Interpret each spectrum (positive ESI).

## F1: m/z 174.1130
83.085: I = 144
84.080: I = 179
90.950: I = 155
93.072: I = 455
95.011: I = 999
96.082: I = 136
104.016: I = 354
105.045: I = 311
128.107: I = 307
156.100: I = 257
C8H16NO3+; most likely C8H15NO3 as [M+H]+. No structure assigned. Much of the strong signal is not assigned to this ion. RT = 2.3 min

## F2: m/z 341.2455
79.056: I = 100 <C6H7+>
81.069: I = 139 <C6H9+>
83.087: I = 124 <C6H11+>
91.055: I = 95 <C7H7+>
95.085: I = 162 <C7H11+>
109.101: I = 195 <C8H13+>
127.033: I = 101
154.123: I = 999 <C9H16NO+>
171.150: I = 358 <C9H19N2O+>
341.246: I = 193 <C18H33N2O4+ precursor>
C18H33N2O4+; most likely C18H32N2O4 as [M+H]+. No structure assigned. RT = 2.6 min

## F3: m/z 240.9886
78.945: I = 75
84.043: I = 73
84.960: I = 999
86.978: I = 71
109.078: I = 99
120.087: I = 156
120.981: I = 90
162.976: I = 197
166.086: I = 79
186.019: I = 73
Reads as inorganic or metal-containing ion. This scan alone may not settle the call. RT = 1.9 min

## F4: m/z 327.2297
79.055: I = 166 <C6H7+>
83.086: I = 240 <C6H11+>
95.084: I = 185 <C7H11+>
109.101: I = 133 <C8H13+>
119.087: I = 142 <C9H11+>
140.108: I = 148 <C8H14NO+>
154.123: I = 999 <C9H16NO+>
155.128: I = 120
157.130: I = 118
171.148: I = 295 <C9H19N2O+>
Tentative composition C17H31N2O4+. RT = 2.7 min

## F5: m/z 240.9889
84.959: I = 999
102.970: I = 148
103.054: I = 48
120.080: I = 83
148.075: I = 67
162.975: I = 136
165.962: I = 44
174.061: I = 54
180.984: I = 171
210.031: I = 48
Reads as inorganic or metal-containing ion. RT = 1.9 min

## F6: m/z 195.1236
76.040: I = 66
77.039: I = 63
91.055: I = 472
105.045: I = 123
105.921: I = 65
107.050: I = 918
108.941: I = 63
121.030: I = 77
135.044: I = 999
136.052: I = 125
Tentative formulas, best first: C9H15N4O+ (score 0.15, explains 60%). RT = 2.3 min

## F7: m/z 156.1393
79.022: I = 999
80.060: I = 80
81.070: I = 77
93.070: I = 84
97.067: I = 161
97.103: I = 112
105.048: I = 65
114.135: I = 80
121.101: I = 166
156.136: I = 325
The ion is C9H18NO+. This scan alone may not settle the call. Much of the strong signal is not assigned to this ion. RT = 2.6 min

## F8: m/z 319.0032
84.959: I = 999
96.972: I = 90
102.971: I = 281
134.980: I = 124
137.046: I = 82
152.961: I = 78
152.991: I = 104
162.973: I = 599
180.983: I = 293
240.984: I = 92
Tentative formulas, best first: C8H12N2NaO6S2+ (score 0.11, explains 90%). RT = 2.1 min

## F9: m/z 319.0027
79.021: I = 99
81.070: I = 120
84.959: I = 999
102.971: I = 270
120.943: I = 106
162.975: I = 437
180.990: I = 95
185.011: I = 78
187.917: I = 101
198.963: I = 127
Tentative formulas, best first: C8H12N2NaO6S2+ (score 0.15, explains 89%). RT = 2.1 min

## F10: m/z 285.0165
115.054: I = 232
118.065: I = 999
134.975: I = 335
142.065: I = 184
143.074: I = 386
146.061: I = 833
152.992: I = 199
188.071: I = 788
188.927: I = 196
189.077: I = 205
Tentative formulas, best first: C12H11Cl2N2O2+ (score 0.10, explains 65%). RT = 1.9 min

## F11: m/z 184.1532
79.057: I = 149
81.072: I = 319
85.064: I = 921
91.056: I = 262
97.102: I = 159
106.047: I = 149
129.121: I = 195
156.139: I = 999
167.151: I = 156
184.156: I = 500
No annotation. RT = 2.7 min

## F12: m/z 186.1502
79.054: I = 269 <C6H7+>
81.070: I = 999 <C6H9+>
83.085: I = 243 <C6H11+>
93.070: I = 105 <C7H9+ loss of C3H11NO2>
95.085: I = 317 <C7H11+ loss of C3H9NO2>
105.070: I = 114 <C8H9+ loss of C2H11NO2>
123.120: I = 149
140.111: I = 165
169.123: I = 237 <C10H17O2+ loss of NH3>
186.149: I = 353 <C10H20NO2+ precursor>
The ion is C10H20NO2+. RT = 2.6 min.
Possible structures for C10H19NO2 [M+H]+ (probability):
  26% Atagabalin, CC1CC(CN)(CC(=O)O)CC1C
  74% none of these

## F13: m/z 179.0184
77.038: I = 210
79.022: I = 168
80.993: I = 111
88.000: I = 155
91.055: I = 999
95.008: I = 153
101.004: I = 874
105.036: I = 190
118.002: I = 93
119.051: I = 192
Tentative formulas, best first: C9H7O2S+ (score 0.09, explains 44%). RT = 2.2 min

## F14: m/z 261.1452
83.062: I = 161 <C4H7N2+>
84.045: I = 999 <C4H6NO+>
85.086: I = 161
86.005: I = 144
86.096: I = 626 <C5H12N+>
120.080: I = 229 <C8H10N+>
132.107: I = 164
170.117: I = 188 <C9H16NO2+ loss of C2H5NO3>
182.059: I = 127
235.116: I = 140
C11H21N2O5+; most likely C11H20N2O5 as [M+H]+. No structure assigned. This scan alone may not settle the call. RT = 2.3 min.
Possible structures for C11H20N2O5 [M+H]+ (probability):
  6% gamma-Glutamylleucine, CC(C)CC(NC(=O)CCC(N)C(=O)O)C(=O)O
  5% gamma-Glu-Ile, CCC(C)C(NC(=O)CCC(N)C(=O)O)C(=O)O
  3% Glu-Leu, CC(C)CC(NC(=O)C(N)CCC(=O)O)C(=O)O
  86% none of these

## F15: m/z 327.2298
81.070: I = 179 <C6H9+>
83.085: I = 118 <C6H11+>
93.069: I = 108 <C7H9+>
95.085: I = 149 <C7H11+>
109.102: I = 189 <C8H13+>
140.108: I = 221 <C8H14NO+>
154.122: I = 999 <C9H16NO+>
155.125: I = 95
168.140: I = 124 <C10H18NO+>
171.149: I = 376 <C9H19N2O+>
Tentative composition C17H31N2O4+. RT = 2.6 min

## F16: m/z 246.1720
84.043: I = 136 <C4H6NO+>
84.082: I = 221 <C5H10N+>
85.029: I = 999 <C4H5O2+>
86.036: I = 215
93.036: I = 125
110.072: I = 424
120.080: I = 192 <C8H10N+>
121.084: I = 122
138.955: I = 125
187.100: I = 372
Tentative composition C12H24NO4+. This scan alone may not settle the call. RT = 2.3 min

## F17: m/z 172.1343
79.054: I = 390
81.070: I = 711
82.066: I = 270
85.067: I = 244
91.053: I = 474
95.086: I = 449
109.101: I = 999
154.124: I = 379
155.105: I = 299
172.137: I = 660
Losses from the precursor: H2O to 154.124, C3H9NO2 to 81.070. Tentative formulas, best first: C9H18NO2+ (score 0.86, explains 67%). The first would be C9H17NO2 as [M+H]+. Under C9H18NO2+: fragments: 155.105 C9H15O2+, 109.101 C8H13+, 95.086 C7H11+, 91.053 C7H7+, 82.066 C5H8N+, 81.070 C6H9+, 79.054 C6H7+. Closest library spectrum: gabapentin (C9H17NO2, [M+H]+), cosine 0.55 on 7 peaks; too weak to name it. RT = 2.6 min

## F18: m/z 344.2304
83.086: I = 168 <C6H11+>
84.045: I = 199
84.081: I = 999
86.096: I = 685
87.055: I = 178
110.072: I = 309
120.081: I = 302
129.103: I = 223
156.103: I = 170 <C8H14NO2+>
327.196: I = 163
Tentative composition C14H34NO8+. This scan alone may not settle the call. RT = 2.4 min

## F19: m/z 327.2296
79.055: I = 269 <C6H7+>
81.069: I = 402 <C6H9+>
91.056: I = 284 <C7H7+>
95.086: I = 372 <C7H11+>
97.103: I = 275 <C7H13+>
140.107: I = 709 <C8H14NO+>
154.124: I = 999 <C9H16NO+>
155.127: I = 281
157.134: I = 398 <C8H17N2O+>
171.151: I = 260
Tentative composition C17H31N2O4+. RT = 2.5 min

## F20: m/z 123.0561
78.034: I = 111 <C5H4N+ loss of CH3NO>
80.049: I = 629 <C5H6N+ loss of HNCO>
96.044: I = 151 <C5H6NO+ loss of HCN>
106.033: I = 24
107.084: I = 24
123.056: I = 999 <C6H7N2O+ precursor>
[M+H]+ of C6H6N2O, probably Nicotinamide, NC(=O)c1cccnc1. Likely class: Pyridines and derivatives. RT = 2.7 min.
Possible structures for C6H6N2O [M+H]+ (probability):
  90% Nicotinamide, NC(=O)c1cccnc1
  10% none of these

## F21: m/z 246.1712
75.056: I = 90
84.045: I = 117 <C4H6NO+>
84.082: I = 464 <C5H10N+>
85.028: I = 999 <C4H5O2+>
86.097: I = 147 <C5H12N+>
107.048: I = 65 <C7H7O+>
120.083: I = 137
187.099: I = 85
228.164: I = 66
246.172: I = 292 <C12H24NO4+ precursor>
Tentative composition C12H24NO4+. RT = 2.3 min

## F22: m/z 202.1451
79.056: I = 299 <C6H7+>
93.070: I = 261 <C7H9+>
95.085: I = 390 <C7H11+>
97.066: I = 230 <C6H9O+>
97.102: I = 310 <C7H13+>
121.101: I = 628 <C9H13+ loss of CH7NO3>
139.112: I = 403 <C9H15O+ loss of CH5NO2>
156.139: I = 414 <C9H18NO+ loss of CH2O2>
166.125: I = 391
184.133: I = 999 <C10H18NO2+ loss of H2O>
C10H20NO3+; most likely C10H19NO3 as [M+H]+. No structure assigned. This scan alone may not settle the call. RT = 2.5 min.
Possible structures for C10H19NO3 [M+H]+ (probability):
  36% 10-amino-10-oxodecanoic acid, NC(=O)CCCCCCCCC(=O)O
  64% none of these

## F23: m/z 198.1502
79.054: I = 999 <C6H7+>
81.069: I = 632 <C6H9+>
83.086: I = 458 <C6H11+>
84.081: I = 390 <C5H10N+>
93.071: I = 481 <C7H9+>
95.085: I = 408 <C7H11+>
97.069: I = 367
135.120: I = 811
153.128: I = 619 <C10H17O+ loss of CH3NO>
198.152: I = 339
Tentative composition C11H20NO2+. RT = 2.7 min

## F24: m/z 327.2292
81.072: I = 132
83.085: I = 115 <C6H11+>
91.053: I = 173 <C7H7+>
95.086: I = 320 <C7H11+>
109.100: I = 115 <C8H13+>
137.094: I = 110
140.106: I = 257 <C8H14NO+>
154.123: I = 999 <C9H16NO+>
155.126: I = 179
171.150: I = 537 <C9H19N2O+>
Tentative composition C17H31N2O4+. RT = 2.7 min

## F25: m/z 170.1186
79.054: I = 999 <C6H7+ loss of C3H9NO2>
81.070: I = 497 <C6H9+ loss of C3H7NO2>
83.086: I = 797 <C6H11+ loss of C3H5NO2>
86.060: I = 185 <C4H8NO+ loss of C5H8O>
93.070: I = 206 <C7H9+ loss of C2H7NO2>
97.102: I = 379 <C7H13+ loss of C2H3NO2>
107.086: I = 427 <C8H11+ loss of CH5NO2>
125.096: I = 511 <C8H13O+ loss of CH3NO>
142.123: I = 178 <C8H16NO+ loss of CO>
170.119: I = 261 <C9H16NO2+ precursor>
C9H16NO2+; most likely C9H15NO2 as [M+H]+. No structure assigned. RT = 2.5 min

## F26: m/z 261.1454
84.045: I = 999 <C4H6NO+>
84.081: I = 112 <C5H10N+>
85.033: I = 43
86.097: I = 610 <C5H12N+>
95.062: I = 39
110.071: I = 43
120.081: I = 140 <C8H10N+>
132.100: I = 83
142.050: I = 79 <C6H8NO3+>
244.119: I = 57 <C11H18NO5+ loss of NH3>
[M+H]+ of C11H20N2O5; a weak lead is gamma-Glutamylleucine, CC(C)CC(NC(=O)CCC(N)C(=O)O)C(=O)O or something close to it. RT = 2.3 min.
Possible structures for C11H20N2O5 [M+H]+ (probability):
  29% gamma-Glutamylleucine, CC(C)CC(NC(=O)CCC(N)C(=O)O)C(=O)O
  7% gamma-Glu-Ile, CCC(C)C(NC(=O)CCC(N)C(=O)O)C(=O)O
  4% Glu-Leu, CC(C)CC(NC(=O)C(N)CCC(=O)O)C(=O)O
  60% none of these

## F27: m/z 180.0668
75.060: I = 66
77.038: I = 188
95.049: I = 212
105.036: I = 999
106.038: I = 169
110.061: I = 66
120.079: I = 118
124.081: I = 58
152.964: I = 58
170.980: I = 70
C9H10NO3+; most likely C9H9NO3 as [M+H]+. No structure assigned. Much of the strong signal is not assigned to this ion. RT = 2.4 min

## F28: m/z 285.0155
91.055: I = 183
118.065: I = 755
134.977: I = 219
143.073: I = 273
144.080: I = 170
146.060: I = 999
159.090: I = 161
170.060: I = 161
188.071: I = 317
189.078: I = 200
Not annotated. RT = 1.9 min

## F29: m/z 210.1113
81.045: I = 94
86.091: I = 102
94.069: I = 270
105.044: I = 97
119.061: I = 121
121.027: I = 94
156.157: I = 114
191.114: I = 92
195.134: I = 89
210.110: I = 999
The ion is C9H17NNaO3+. This ion alone may not settle the call. RT = 2.5 min

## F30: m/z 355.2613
79.054: I = 529 <C6H7+>
81.071: I = 726 <C6H9+>
83.051: I = 537
83.084: I = 598 <C6H11+>
91.054: I = 378 <C7H7+>
119.085: I = 468 <C9H11+>
123.116: I = 393 <C9H15+>
154.123: I = 713 <C9H16NO+>
168.140: I = 999
171.150: I = 383 <C9H19N2O+>
The ion is C19H35N2O4+. RT = 2.7 min

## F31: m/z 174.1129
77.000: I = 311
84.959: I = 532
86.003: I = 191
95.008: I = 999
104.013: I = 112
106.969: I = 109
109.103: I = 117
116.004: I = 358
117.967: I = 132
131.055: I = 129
Tentative composition C8H16NO3+. This scan alone may not settle the call. Much of the strong signal is not assigned to this ion. RT = 2.0 min

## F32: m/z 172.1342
79.055: I = 103 <C6H7+ loss of C3H11NO2>
81.071: I = 757 <C6H9+ loss of C3H9NO2>
83.088: I = 125
86.060: I = 112
93.070: I = 128 <C7H9+ loss of C2H9NO2>
95.086: I = 435 <C7H11+ loss of C2H7NO2>
97.061: I = 96
109.102: I = 999 <C8H13+ loss of CH5NO2>
137.096: I = 136 <C9H13O+ loss of H2O + NH3>
155.107: I = 87 <C9H15O2+ loss of NH3>
C9H18NO2+; most likely C9H14O2 as [M+NH4]+. No structure assigned. This scan alone may not settle the call. RT = 2.5 min

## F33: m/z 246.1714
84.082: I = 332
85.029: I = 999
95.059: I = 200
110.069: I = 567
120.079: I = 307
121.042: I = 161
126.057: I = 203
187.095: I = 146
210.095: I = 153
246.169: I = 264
Tentative composition C12H24NO4+. This scan alone may not settle the call. Much of the strong signal is not assigned to this ion. RT = 2.3 min

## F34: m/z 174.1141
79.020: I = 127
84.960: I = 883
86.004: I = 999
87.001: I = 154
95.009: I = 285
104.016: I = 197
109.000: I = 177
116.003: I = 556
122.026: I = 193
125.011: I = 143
Tentative composition C8H16NO3+. This scan alone may not settle the call. Much of the strong signal is not assigned to this ion. RT = 2.1 min

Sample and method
Organism or sample type: Mus musculus
Mass spectrometer: maXis
Study design: Mice were infected with Leishmania major in the footpad, and infected and uninfected footpad tissue was collected to profile host metabolite changes in cutaneous leishmaniasis. Tissue was extracted with aqueous and organic solvents and analysed by untargeted LC-MS/MS.
Material: footpad tissue
Project: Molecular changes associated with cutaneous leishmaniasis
Keywords: Leishmania major, cutaneous leishmaniasis, footpads, cell culture, parasite
MassIVE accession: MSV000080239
